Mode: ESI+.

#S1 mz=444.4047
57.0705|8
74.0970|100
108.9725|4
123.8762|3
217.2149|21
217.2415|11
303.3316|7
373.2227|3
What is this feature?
Best ion formula, uncertain: C26H54NO4+. Another ion of the same compound would help confirm this. RT = 684 s.
Peak formulas, by exact mass: 57.0705: C4H9+; 74.0970: C4H12N+

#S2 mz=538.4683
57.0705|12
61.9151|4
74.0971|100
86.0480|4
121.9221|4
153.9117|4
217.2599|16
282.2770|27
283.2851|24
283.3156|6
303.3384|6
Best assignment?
Best ion formula, uncertain: C29H64NO7+. This scan alone may not settle the call. RT = 664 s.
Peak formulas, by exact mass: 57.0705: C4H9+

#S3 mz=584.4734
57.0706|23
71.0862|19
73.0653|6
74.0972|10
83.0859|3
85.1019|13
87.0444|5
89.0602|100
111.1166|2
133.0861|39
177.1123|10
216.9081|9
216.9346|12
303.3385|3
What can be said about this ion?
[M+NH4]+ of C30H62O9; a weak lead is CCCCCCCCCCCCCCOCCOCCOCCOCCOCCOCCOCCOCCO or something close to it. Likely class: Organooxygen compounds. RT = 655 s.
Peak formulas, by exact mass: 57.0706: C4H9+; 71.0862: C5H11+; 73.0653: C4H9O+; 85.1019: C6H13+; 87.0444: C4H7O2+; 89.0602: C4H9O2+; 133.0861: C6H13O3+; 177.1123: C8H17O4+
Possible structures for C30H62O9 [M+NH4]+ (probability): CCCCCCCCCCCCCCOCCOCCOCCOCCOCCOCCOCCOCCO, p=59%; none of these, p=41%

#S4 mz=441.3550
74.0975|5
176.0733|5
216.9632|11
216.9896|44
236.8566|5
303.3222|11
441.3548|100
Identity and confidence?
Composition C24H50NaO5+; not identified further. Another ion of the same compound would help confirm this. RT = 685 s

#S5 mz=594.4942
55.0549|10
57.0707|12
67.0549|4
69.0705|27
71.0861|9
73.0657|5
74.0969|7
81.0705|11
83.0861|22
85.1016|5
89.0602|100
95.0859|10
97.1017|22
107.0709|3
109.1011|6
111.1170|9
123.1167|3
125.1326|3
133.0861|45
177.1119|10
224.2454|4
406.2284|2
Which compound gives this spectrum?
[M+NH4]+ of C32H64O8; a weak lead is CCCCCCCCC=CCCCCCCCCOCCOCCOCCOCCOCCOCCOCCO or something close to it. Likely class: Organooxygen compounds. RT = 683 s.
Peak formulas, by exact mass: 55.0549: C4H7+; 57.0707: C4H9+; 67.0549: C5H7+; 69.0705: C5H9+; 71.0861: C5H11+; 73.0657: C4H9O+; 81.0705: C6H9+; 83.0861: C6H11+; 85.1016: C6H13+; 95.0859: C7H11+; 97.1017: C7H13+; 109.1011: C8H13+; 111.1170: C8H15+
Possible structures for C32H64O8 [M+NH4]+ (probability): CCCCCCCCC=CCCCCCCCCOCCOCCOCCOCCOCCOCCOCCO, p=61%; none of these, p=39%

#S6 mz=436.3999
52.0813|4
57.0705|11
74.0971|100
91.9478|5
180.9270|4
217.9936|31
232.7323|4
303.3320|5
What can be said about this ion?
Composition C24H54NO5+; not identified further. Likely class: Organooxygen compounds. This scan alone may not settle the call. RT = 661 s.
Peak formulas, by exact mass: 57.0705: C4H9+

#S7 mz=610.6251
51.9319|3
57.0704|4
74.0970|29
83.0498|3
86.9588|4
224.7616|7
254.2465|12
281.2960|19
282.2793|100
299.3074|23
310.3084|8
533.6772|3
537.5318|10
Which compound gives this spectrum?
Tentative formulas, best first: C38H80N3O2+, score 0.75. Top candidate: [M+H]+ of C38H79N3O2. Assuming C38H80N3O2+: peaks explained: 299.3074 C18H39N2O+, 282.2793 C18H36NO+, 281.2960 C18H37N2+, 74.0970 C4H12N+. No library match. RT = 665 s

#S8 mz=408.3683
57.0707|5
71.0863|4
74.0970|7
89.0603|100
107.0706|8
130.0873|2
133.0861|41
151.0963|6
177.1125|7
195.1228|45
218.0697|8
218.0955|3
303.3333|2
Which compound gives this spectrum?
[M+NH4]+ of C22H46O5; a weak lead is 2-[2-[2-(2-tetradecoxyethoxy)ethoxy]ethoxy]ethanol, CCCCCCCCCCCCCCOCCOCCOCCOCCO or something close to it. Likely class: Organooxygen compounds. RT = 652 s.
Peak formulas, by exact mass: 57.0707: C4H9+; 107.0706: C4H11O3+; 151.0963: C6H15O4+; 195.1228: C8H19O5+
Possible structures for C22H46O5 [M+NH4]+ (probability): 2-[2-[2-(2-tetradecoxyethoxy)ethoxy]ethoxy]ethanol, CCCCCCCCCCCCCCOCCOCCOCCOCCO, p=64%; none of these, p=36%

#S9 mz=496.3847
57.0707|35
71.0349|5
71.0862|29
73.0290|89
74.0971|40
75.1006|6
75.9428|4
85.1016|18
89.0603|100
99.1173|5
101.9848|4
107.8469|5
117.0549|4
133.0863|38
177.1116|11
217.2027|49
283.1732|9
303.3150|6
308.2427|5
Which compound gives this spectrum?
Composition C25H54NO8+; not identified further. Likely class: Carboxylic acids and derivatives. This scan alone may not settle the call. RT = 646 s.
Peak formulas, by exact mass: 57.0707: C4H9+; 71.0862: C5H11+; 73.0290: C3H5O2+; 85.1016: C6H13+; 89.0603: C4H9O2+; 99.1173: C7H15+; 117.0549: C5H9O3+; 133.0863: C6H13O3+

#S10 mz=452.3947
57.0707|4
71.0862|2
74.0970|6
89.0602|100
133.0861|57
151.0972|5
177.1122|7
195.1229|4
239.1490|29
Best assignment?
[M+NH4]+ of C24H50O6; probably CCCCCCCCCCCCCCOCCOCCOCCOCCOCCO or a near isomer. Likely class: Organooxygen compounds. RT = 653 s.
Peak formulas, by exact mass: 57.0707: C4H9+; 151.0972: C6H15O4+; 239.1490: C10H23O6+
Possible structures for C24H50O6 [M+NH4]+ (probability): CCCCCCCCCCCCCCOCCOCCOCCOCCOCCO, p=75%; none of these, p=25%

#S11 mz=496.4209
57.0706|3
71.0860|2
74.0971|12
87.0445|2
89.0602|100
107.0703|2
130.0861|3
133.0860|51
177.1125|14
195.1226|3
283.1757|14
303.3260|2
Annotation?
Likely formula C26H54O7 ([M+NH4]+, ion C26H58NO7+). Likely class: Organooxygen compounds. RT = 654 s.
Peak formulas, by exact mass: 283.1757: C12H27O7+
Possible structures for C26H54O7 [M+NH4]+ (probability): 3,6,9,12,15,18-Hexaoxadotriacontan-1-ol, CCCCCCCCCCCCCCOCCOCCOCCOCCOCCOCCO, p=30%; CCCCCCCCCCCCC(C)OCCOCCOCCOCCOCCOCCO (in silico), p=7%; none of these, p=63%

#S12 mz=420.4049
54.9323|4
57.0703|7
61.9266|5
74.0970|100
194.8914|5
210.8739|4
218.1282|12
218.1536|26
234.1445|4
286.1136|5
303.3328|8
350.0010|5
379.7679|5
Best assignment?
Low-mass fragments fit 74.0970 C4H12N+, 57.0703 C4H9+. No confident formula. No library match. RT = 668 s

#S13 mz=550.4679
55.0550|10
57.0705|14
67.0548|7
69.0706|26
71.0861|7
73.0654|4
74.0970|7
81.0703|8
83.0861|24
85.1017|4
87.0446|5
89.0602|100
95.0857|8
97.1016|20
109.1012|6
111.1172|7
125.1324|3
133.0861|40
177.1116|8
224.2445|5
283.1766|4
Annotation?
[M+NH4]+ of C30H60O7; a weak lead is CCCCCCCCC=CCCCCCCCCOCCOCCOCCOCCOCCOCCO or something close to it. Likely class: Organooxygen compounds. RT = 684 s.
Peak formulas, by exact mass: 55.0550: C4H7+; 57.0705: C4H9+; 67.0548: C5H7+; 69.0706: C5H9+; 71.0861: C5H11+; 73.0654: C4H9O+; 81.0703: C6H9+; 83.0861: C6H11+; 87.0446: C4H7O2+; 95.0857: C7H11+; 97.1016: C7H13+; 109.1012: C8H13+; 111.1172: C8H15+; 283.1766: C12H27O7+
Possible structures for C30H60O7 [M+NH4]+ (probability): CCCCCCCCC=CCCCCCCCCOCCOCCOCCOCCOCCOCCO, p=63%; none of these, p=37%

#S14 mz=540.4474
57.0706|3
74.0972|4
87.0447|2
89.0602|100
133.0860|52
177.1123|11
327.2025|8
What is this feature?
[M+NH4]+ of C28H58O8; a weak lead is CCCCCCCCCCCCCCOCCOCCOCCOCCOCCOCCOCCO or something close to it. Likely class: Organooxygen compounds. RT = 649 s.
Peak formulas, by exact mass: 327.2025: C14H31O8+
Possible structures for C28H58O8 [M+NH4]+ (probability): CCCCCCCCCCCCCCOCCOCCOCCOCCOCCOCCOCCO, p=60%; none of these, p=40%

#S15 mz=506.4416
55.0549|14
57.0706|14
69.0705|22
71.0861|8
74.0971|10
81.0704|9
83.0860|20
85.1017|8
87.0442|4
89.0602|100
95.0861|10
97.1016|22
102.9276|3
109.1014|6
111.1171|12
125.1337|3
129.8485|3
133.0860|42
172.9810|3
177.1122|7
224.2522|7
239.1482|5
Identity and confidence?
[M+NH4]+ of C28H56O6; a weak lead is CCCCCCCCC=CCCCCCCCCOCCOCCOCCOCCOCCO or something close to it. Likely class: Organooxygen compounds. RT = 685 s.
Peak formulas, by exact mass: 55.0549: C4H7+; 57.0706: C4H9+; 69.0705: C5H9+; 71.0861: C5H11+; 81.0704: C6H9+; 83.0860: C6H11+; 85.1017: C6H13+; 87.0442: C4H7O2+; 95.0861: C7H11+; 97.1016: C7H13+; 109.1014: C8H13+; 111.1171: C8H15+
Possible structures for C28H56O6 [M+NH4]+ (probability): CCCCCCCCC=CCCCCCCCCOCCOCCOCCOCCOCCO, p=60%; none of these, p=40%

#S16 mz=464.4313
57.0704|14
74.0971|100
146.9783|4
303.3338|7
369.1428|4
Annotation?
Low-mass fragments fit 74.0971 C4H12N+, 57.0704 C4H9+. No confident formula. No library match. RT = 680 s

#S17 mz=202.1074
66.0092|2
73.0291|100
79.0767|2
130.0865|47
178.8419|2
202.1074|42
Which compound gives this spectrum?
Likely formula C9H15NO4 ([M+H]+, ion C9H16NO4+). RT = 642 s.
Peak formulas, by exact mass: 73.0291: C3H5O2+ loss of C6H11NO2; 130.0865: C6H12NO2+ loss of C3H4O2; 202.1074: C9H16NO4+ precursor

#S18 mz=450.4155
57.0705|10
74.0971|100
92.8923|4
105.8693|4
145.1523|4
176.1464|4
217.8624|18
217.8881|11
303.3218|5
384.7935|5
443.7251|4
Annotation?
Low-mass fragments fit 74.0971 C4H12N+, 57.0705 C4H9+. No confident formula. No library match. RT = 682 s

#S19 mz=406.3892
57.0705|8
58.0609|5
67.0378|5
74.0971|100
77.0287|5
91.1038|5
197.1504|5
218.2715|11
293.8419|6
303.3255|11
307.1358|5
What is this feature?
Low-mass fragments fit 74.0971 C4H12N+, 57.0705 C4H9+. No confident formula. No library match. RT = 668 s

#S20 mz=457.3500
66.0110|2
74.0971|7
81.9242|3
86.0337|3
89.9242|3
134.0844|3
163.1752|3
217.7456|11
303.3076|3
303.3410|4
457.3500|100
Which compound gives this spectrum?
Composition C24H50NaO6+; not identified further. Another ion of the same compound would help confirm this. RT = 658 s

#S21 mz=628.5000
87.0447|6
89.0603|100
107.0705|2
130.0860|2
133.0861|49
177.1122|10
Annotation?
[M+NH4]+ of C32H66O10; a weak lead is CCCCCCCCCCCCCCOCCOCCOCCOCCOCCOCCOCCOCCOCCO or something close to it. Likely class: Organooxygen compounds. RT = 647 s.
Peak formulas, by exact mass: 87.0447: C4H7O2+; 89.0603: C4H9O2+; 133.0861: C6H13O3+; 177.1122: C8H17O4+
Possible structures for C32H66O10 [M+NH4]+ (probability): CCCCCCCCCCCCCCOCCOCCOCCOCCOCCOCCOCCOCCOCCO, p=66%; none of these, p=34%

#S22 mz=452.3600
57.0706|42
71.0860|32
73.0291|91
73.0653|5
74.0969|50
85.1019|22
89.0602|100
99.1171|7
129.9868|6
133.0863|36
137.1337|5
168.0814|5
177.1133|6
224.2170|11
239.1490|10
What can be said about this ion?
Best ion formula, uncertain: C23H50NO7+. RT = 647 s.
Peak formulas, by exact mass: 57.0706: C4H9+; 71.0860: C5H11+; 73.0291: C3H5O2+; 73.0653: C4H9O+; 85.1019: C6H13+; 89.0602: C4H9O2+; 99.1171: C7H15+; 133.0863: C6H13O3+; 137.1337: C10H17+; 177.1133: C8H17O4+; 239.1490: C10H23O6+

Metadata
Instrument: Q Exactive
Run details: method: LC-MS/MS positive mode, Q Exactive; run type: blank
Study: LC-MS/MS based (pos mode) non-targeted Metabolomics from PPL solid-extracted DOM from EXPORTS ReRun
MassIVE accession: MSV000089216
